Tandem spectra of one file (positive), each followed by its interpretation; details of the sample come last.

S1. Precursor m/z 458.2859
peak 80.0546 13.4
peak 87.0442 13.8 C4H7O2+
peak 89.0598 100.0 C4H9O2+
peak 96.0807 19.9 C6H10N+
peak 100.1122 21.6 C6H14N+
peak 102.0676 7.2
peak 114.0915 37.9 C6H12NO+
peak 129.0911 27.5 C7H13O2+
peak 131.0703 20.4 C6H11O3+
peak 133.0861 55.2 C6H13O3+
peak 142.1229 61.4 C8H16NO+
peak 159.1496 6.8 C8H19N2O+
peak 177.1123 15.2 C8H17O4+
peak 206.1180 20.1 C12H16NO2+
peak 210.1494 18.0 C12H20NO2+
peak 224.1288 27.2 C12H18NO3+
peak 228.1598 16.7 C12H22NO3+
peak 256.1543 31.4 C13H22NO4+
peak 269.1861 44.1 C14H25N2O3+
peak 414.2974 38.6 C21H40N3O5+
peak 422.1711 10.2
peak 440.1836 20.1
-> Likely formula C22H39N3O7 ([M+H]+, ion C22H40N3O7+). A better scan would help confirm this. Eluted at 5.4 min.

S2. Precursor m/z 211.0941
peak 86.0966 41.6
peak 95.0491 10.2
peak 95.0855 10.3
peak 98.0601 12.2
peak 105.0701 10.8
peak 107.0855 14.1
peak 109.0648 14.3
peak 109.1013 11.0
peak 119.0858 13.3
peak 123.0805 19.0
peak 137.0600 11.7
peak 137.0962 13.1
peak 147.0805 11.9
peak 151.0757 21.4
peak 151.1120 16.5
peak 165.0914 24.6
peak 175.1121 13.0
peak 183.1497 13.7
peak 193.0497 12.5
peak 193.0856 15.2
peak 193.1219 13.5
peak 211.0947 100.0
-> Small ions: 137.0600 C8H9O2+, 109.1013 C8H13+, 95.0855 C7H11+. Eluted at 4.9 min.

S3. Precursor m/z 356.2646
peak 89.0598 54.0 C4H9O2+
peak 100.1121 44.6
peak 101.0598 15.7 C5H9O2+
peak 103.0754 87.6 C5H11O2+
peak 114.0914 100.0
peak 117.0911 39.6 C6H13O2+
peak 128.0705 14.1
peak 131.1179 13.6
peak 141.1149 22.7
peak 147.1017 43.0 C7H15O3+
peak 155.1124 13.5
peak 161.1173 26.0 C8H17O3+
peak 175.1328 11.3 C9H19O3+
peak 182.1540 35.7 C11H20NO+
peak 199.1806 14.6
peak 205.1438 12.6
peak 209.1652 19.6
peak 210.1491 76.4
peak 227.1762 11.3
peak 282.1935 12.2
peak 283.7170 32.6
peak 339.2382 34.0 C16H35O7+
-> Ion formula C16H38NO7+; adduct and structure open. Class: Organooxygen compounds. A better scan would help confirm this. Eluted at 5.1 min.

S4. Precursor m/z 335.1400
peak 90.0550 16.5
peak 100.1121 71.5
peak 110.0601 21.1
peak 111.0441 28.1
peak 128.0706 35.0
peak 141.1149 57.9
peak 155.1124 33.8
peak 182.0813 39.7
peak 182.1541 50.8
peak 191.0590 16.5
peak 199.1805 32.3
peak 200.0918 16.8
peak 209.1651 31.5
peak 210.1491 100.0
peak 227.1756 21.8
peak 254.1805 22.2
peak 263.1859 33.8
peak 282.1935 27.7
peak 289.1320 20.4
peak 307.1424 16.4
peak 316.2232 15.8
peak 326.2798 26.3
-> Small ions: 128.0706 C6H10NO2+, 111.0441 C6H7O2+, 110.0601 C6H8NO+, 100.1121 C6H14N+, 90.0550 C3H8NO2+. Eluted at 4.6 min.

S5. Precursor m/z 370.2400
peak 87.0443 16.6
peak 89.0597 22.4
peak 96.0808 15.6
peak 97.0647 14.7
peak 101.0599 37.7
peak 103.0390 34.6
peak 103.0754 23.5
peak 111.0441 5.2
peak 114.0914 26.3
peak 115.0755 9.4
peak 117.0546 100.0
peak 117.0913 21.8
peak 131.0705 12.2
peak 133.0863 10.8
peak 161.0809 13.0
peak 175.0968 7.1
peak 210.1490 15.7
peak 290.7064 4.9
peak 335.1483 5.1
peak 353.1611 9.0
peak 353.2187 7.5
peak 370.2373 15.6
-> Small ions: 133.0863 C6H13O3+, 131.0705 C6H11O3+, 117.0913 C6H13O2+, 117.0546 C5H9O3+, 115.0755 C6H11O2+, 114.0914 C6H12NO+, 111.0441 C6H7O2+, 103.0754 C5H11O2+, 103.0390 C4H7O3+, 101.0599 C5H9O2+, 97.0647 C6H9O+, 96.0808 C6H10N+, 89.0597 C4H9O2+, 87.0443 C4H7O2+. Eluted at 5.2 min.

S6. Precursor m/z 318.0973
peak 83.0496 8.0 C5H7O+
peak 85.0650 12.1 C5H9O+
peak 113.0607 9.1 C6H9O2+
peak 123.0797 9.9 C8H11O+
peak 141.0536 8.6
peak 153.0522 10.8
peak 169.9958 7.8
peak 183.0809 10.9 C13H11O+
peak 187.0739 11.4
peak 191.0587 10.0 C10H9NO3+•
peak 202.1487 7.8
peak 210.8990 9.4
peak 211.0755 10.8 C14H11O2+
peak 237.0552 9.3 C15H9O3+
peak 249.1020 16.3
peak 255.0650 100.0 C15H11O4+
peak 272.0930 15.0 C15H14NO4+
peak 277.0958 17.0 C14H15NO5+•
peak 283.1190 14.7
peak 318.0965 33.9 C16H16NO6+ precursor
-> Tentative composition C16H16NO6+. Eluted at 3.4 min.

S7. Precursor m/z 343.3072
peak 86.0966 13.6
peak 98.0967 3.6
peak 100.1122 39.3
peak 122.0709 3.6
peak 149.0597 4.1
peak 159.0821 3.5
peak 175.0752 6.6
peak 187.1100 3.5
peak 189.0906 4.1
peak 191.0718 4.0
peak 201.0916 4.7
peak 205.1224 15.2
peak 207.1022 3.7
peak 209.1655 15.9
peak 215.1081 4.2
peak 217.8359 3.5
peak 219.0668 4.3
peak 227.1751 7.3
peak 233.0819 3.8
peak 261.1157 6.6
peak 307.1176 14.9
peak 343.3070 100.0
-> Small ions: 122.0709 C6H8N3+, 100.1122 C6H14N+, 98.0967 C6H12N+, 86.0966 C5H12N+. Eluted at 3.4 min.

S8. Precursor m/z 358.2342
peak 89.0598 15.9
peak 100.0394 25.8 C4H6NO2+
peak 100.1122 24.0 C6H14N+
peak 111.0441 17.4 C6H7O2+
peak 123.0791 14.8 C6H9N3+•
peak 128.0709 15.4 C6H10NO2+
peak 148.1122 17.5 C10H14N+
peak 182.1178 100.0 C10H16NO2+
peak 210.1486 25.3 C12H20NO2+
peak 214.1442 29.3 C11H20NO3+
peak 227.1748 15.5 C12H23N2O2+
peak 277.1083 17.6
peak 294.1041 15.6
peak 298.0895 16.5
peak 305.1028 26.0
peak 305.1380 18.7
peak 309.1810 56.3 C16H25N2O4+
peak 323.1140 53.0
peak 326.2058 26.1
peak 341.1242 30.5
peak 341.2096 28.4
peak 358.2392 68.0
-> Likely formula C17H31N3O5 ([M+H]+, ion C17H32N3O5+). A better scan would help confirm this. Eluted at 4.0 min.

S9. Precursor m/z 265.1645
peak 105.0702 6.8 C8H9+
peak 107.0855 6.6 C8H11+
peak 119.0855 7.3 C9H11+
peak 123.0802 3.6
peak 131.0704 100.0 C6H11O3+
peak 133.1012 3.5
peak 135.0806 5.8 C9H11O+
peak 145.0856 7.5 C7H13O3+
peak 145.1011 6.6 C11H13+
peak 149.0962 7.9 C10H13O+
peak 173.1333 5.5
peak 177.0909 6.5 C11H13O2+
peak 187.1118 5.6
peak 191.1074 6.8
peak 201.1271 6.5
peak 205.1223 10.7
peak 207.0998 14.4
peak 219.1014 8.2
peak 219.1383 7.9
peak 229.1227 6.5
peak 247.0961 7.1
peak 247.1325 18.8
-> Likely formula C12H24O6 ([M+H]+, ion C12H25O6+). Eluted at 5.1 min.
Chance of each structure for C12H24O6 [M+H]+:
  2-[2-(2-hydroxypropoxy)propoxy]propyl 2-hydroxypropanoate, CC(O)COC(C)COC(C)COC(=O)C(C)O: 10%
  CC(O)COC(C)COC(C)COC(C)C(=O)O (in silico): 5%
  other: 85%

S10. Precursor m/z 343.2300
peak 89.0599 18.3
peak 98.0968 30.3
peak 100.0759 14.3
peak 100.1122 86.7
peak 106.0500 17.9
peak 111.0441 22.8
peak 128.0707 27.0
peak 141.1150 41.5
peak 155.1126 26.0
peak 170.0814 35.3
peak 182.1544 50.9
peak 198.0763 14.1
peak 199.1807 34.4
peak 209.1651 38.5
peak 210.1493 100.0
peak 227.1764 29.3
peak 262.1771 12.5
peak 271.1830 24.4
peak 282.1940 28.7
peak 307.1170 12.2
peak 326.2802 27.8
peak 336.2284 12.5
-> Small ions: 128.0707 C6H10NO2+, 111.0441 C6H7O2+, 106.0500 C3H8NO3+, 100.1122 C6H14N+, 100.0759 C5H10NO+, 98.0968 C6H12N+, 89.0599 C4H9O2+. Eluted at 4.4 min.

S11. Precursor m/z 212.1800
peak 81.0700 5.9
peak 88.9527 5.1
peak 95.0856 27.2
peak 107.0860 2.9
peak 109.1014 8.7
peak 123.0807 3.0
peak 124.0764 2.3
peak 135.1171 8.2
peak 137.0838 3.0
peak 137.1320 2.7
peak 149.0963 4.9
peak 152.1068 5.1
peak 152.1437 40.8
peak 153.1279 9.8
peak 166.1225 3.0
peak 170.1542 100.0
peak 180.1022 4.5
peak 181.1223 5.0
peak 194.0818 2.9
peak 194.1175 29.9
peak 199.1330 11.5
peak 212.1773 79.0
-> Unassigned. Eluted at 5.5 min.

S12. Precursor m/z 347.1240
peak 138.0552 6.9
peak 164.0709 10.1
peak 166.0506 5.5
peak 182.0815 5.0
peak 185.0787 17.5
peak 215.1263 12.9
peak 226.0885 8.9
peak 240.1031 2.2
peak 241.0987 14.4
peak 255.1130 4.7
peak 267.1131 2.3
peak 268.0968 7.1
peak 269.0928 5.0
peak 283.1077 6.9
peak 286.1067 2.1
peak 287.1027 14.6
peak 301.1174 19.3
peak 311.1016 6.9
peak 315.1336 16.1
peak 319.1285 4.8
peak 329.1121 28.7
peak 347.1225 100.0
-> Likely formula C17H18N2O6 ([M+H]+, ion C17H19N2O6+). Eluted at 3.7 min.

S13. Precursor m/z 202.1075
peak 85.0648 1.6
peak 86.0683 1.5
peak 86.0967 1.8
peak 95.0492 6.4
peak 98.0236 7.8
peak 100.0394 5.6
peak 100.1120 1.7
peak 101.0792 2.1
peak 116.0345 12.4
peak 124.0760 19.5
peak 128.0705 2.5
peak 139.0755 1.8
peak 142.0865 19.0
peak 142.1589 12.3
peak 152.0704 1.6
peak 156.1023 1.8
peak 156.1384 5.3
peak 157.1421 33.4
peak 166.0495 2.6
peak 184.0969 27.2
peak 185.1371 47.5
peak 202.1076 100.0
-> Ion formula C9H16NO4+; adduct and structure open. Eluted at 3.6 min.

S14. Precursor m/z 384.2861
peak 86.0967 1.5 C5H12N+
peak 100.1123 11.5 C6H14N+
peak 115.0869 1.4 C5H11N2O+
peak 143.0703 1.6 C7H11O3+
peak 168.1749 13.2 C11H22N+
peak 182.0813 7.3 C9H12NO3+
peak 185.2020 1.9 C11H25N2+
peak 209.1651 2.8 C12H21N2O+
peak 260.0947 1.4
peak 285.1124 1.4
peak 295.2385 1.4 C17H31N2O2+
peak 316.2243 2.9 C15H30N3O4+
peak 320.1141 2.1
peak 321.1381 1.5
peak 330.1376 1.5
peak 334.0923 1.5
peak 348.1087 2.0
peak 352.1034 2.0
peak 366.1188 5.0
peak 366.1588 2.6
peak 367.1444 1.7
peak 384.2862 100.0 C20H38N3O4+ precursor
-> Tentative composition C20H38N3O4+. Eluted at 3.5 min.

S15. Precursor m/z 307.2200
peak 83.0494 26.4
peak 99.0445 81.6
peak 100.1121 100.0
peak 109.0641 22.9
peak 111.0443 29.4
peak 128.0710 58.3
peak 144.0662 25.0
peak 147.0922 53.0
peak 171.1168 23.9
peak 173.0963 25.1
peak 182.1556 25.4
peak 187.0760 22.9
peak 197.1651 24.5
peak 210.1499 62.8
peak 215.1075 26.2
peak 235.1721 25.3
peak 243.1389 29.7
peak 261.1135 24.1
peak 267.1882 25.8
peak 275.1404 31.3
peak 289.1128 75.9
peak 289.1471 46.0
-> Small ions: 147.0922 C9H11N2+, 100.1121 C6H14N+, 99.0445 C5H7O2+, 83.0494 C5H7O+. Eluted at 4.3 min.

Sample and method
Organism or sample type: Pseudo-nitzschia delicatissima
Mass spectrometer: Q-Exactive
Study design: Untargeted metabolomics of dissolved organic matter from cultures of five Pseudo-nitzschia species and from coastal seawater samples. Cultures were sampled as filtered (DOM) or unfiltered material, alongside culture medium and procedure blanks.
Extract: filtered (DOM)
Material: culture dissolved organic matter
Dataset: Pseudonitzschia Metabolomes
Repository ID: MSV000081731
